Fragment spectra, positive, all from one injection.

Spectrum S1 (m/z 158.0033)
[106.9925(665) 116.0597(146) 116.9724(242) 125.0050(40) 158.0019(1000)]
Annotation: Reads as inorganic or metal-containing ion. This scan alone may not settle the call. tR 3.1 min.

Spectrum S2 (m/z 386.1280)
[106.0668(49) 108.0444(28) [C6H6NO+] 156.0045(54) 162.1013(59) [C9H12N3+] 202.1025(52) 213.0720(45) [C14H13S+] 219.0191(47) 229.1048(291) [C15H17S+] 230.1137(71) [C15H18S+•] 231.1194(216) [C15H19S+] 232.1170(61) 288.1339(60) [C15H18N3O3+ loss of C3H2N2S] 293.0750(46) [C17H13N2OS+ loss of CH7N3O2] 299.9237(40) 300.9283(44) 305.1181(45) [C15H19N3O2S+•] 313.8836(22) 315.2045(56) 316.2873(12) 320.1520(40) [C18H18N5O+ loss of H2O2S] 383.8329(47) 386.1250(1000) [C18H20N5O3S+ precursor]]
Annotation: Likely formula C18H19N5O3S ([M+H]+, ion C18H20N5O3S+). tR 4.8 min.

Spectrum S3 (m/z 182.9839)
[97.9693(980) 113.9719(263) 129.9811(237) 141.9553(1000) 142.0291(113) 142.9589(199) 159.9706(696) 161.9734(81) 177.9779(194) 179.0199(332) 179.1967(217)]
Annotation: Reads as inorganic or metal-containing ion. This scan alone may not settle the call. tR 3.1 min.

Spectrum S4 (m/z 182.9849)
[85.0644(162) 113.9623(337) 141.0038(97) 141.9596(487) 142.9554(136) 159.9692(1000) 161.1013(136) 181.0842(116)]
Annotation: Reads as inorganic or metal-containing ion. tR 3.9 min.

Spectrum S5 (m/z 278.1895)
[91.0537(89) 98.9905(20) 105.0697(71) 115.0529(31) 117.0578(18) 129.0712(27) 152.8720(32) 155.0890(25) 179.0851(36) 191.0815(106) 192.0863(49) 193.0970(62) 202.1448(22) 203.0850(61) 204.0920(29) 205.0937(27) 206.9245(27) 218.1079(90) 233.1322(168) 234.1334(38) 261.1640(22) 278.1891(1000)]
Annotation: Ion formula probably C20H24N+. This scan alone may not settle the call. tR 4.1 min.

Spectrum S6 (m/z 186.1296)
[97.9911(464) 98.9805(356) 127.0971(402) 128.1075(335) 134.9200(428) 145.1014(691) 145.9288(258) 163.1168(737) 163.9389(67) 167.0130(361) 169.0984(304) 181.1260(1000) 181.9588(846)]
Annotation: By mass alone: 145.1014 C11H13+. No formula scored well. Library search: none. tR 3.2 min.

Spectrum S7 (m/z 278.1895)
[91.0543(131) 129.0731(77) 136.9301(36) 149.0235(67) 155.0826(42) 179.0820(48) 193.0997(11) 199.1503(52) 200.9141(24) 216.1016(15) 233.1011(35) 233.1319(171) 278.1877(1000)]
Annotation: Losses from the precursor: C2H7N to 233.1319. By mass alone: 91.0543 C7H7+. Possible markers: 91.0543 (benzyl or tropylium). No formula scored well. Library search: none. tR 4.2 min.

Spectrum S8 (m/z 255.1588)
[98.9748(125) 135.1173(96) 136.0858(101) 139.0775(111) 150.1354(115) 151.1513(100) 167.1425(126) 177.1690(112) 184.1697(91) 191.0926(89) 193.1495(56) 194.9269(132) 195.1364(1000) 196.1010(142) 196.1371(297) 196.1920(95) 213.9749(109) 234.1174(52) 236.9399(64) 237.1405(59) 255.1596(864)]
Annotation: Composition C14H23O4+; not identified further. This scan alone may not settle the call. tR 4.5 min.

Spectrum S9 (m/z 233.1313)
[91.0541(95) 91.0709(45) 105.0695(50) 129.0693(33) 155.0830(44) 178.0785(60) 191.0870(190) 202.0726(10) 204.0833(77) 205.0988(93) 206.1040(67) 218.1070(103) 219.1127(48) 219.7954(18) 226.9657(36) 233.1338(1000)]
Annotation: Ion formula probably C18H17+. This spectrum alone may not be enough to confirm it. tR 4.0 min.

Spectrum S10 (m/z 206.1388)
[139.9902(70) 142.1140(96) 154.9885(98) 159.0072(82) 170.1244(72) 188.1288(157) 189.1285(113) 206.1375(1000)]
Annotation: Likely formula C9H19NO4 ([M+H]+, ion C9H20NO4+). tR 3.4 min.

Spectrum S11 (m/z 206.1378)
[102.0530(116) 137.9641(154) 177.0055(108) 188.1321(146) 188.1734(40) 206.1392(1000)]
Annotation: Ion formula probably C9H20NO4+. This scan alone may not settle the call. tR 3.3 min.

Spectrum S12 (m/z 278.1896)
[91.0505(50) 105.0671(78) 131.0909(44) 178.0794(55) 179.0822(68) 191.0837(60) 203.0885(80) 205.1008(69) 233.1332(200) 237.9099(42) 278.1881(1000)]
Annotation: Composition C20H24N+; not identified further. This scan alone may not settle the call. tR 4.2 min.

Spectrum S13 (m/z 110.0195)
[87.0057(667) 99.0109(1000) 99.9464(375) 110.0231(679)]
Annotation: Probably not a sample metabolite as such: magnesium adduct ion, MgC2H7O2Na+. This scan alone may not settle the call. tR 3.3 min.

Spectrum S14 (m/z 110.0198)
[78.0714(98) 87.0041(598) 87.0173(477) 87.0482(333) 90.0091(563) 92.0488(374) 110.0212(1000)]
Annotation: Probably not a sample metabolite as such: magnesium adduct ion, MgC2H7O2Na+. This scan alone may not settle the call. tR 4.7 min.

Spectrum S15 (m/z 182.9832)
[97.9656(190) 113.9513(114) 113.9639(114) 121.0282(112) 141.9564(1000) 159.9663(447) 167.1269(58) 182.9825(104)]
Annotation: Reads as inorganic or metal-containing ion. tR 3.1 min.

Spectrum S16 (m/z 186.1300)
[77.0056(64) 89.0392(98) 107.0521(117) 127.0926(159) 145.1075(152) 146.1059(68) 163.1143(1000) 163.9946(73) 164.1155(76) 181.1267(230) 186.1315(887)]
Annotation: By mass alone: 89.0392 C7H5+. No formula scored well. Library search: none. tR 4.0 min.

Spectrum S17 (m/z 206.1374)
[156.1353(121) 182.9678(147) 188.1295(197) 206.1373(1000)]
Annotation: Ion formula probably C9H20NO4+. This scan alone may not settle the call. tR 3.6 min.

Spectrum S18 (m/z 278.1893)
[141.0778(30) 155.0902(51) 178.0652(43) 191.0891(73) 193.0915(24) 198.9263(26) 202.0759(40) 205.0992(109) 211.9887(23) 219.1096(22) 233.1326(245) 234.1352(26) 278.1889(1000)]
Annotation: Ion formula probably C20H24N+. tR 4.2 min.

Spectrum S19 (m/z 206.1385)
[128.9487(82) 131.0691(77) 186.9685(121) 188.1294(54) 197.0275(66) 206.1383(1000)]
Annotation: Ion formula probably C9H20NO4+. tR 3.2 min.

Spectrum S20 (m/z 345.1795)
[268.0963(1000) [C16H14NO3+ loss of C3H11NO] 269.0975(130) 300.1205(354)]
Annotation: Ion formula probably C19H25N2O4+. tR 4.6 min.
Chance of each structure for C19H21NO4 [M+NH4]+: CC(C)OC(=O)c1cc2cc3c4c(c2oc1=O)CCCN4CCC3, p=43%; not listed, p=57%

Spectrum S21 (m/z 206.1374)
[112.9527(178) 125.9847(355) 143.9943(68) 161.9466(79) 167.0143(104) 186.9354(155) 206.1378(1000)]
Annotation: Ion formula probably C9H20NO4+. This scan alone may not settle the call. tR 3.4 min.

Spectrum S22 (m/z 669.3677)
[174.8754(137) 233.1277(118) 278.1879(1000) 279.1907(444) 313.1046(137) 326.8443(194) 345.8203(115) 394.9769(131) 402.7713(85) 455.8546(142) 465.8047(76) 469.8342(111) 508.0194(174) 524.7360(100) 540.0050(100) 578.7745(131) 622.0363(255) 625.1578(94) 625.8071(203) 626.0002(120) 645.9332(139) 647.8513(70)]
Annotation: Ion formula probably C42H50N2NaO4+. This scan alone may not settle the call. Some main peaks are unassigned, so the spectrum may be mixed. tR 4.0 min.

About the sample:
Mass spectrometer: maXis
Method: C18 reverse phase, ESI positive, maXis
Run type: pooled QC
Dataset: Children Saliva
Tags: Saliva Childhood Caries Health
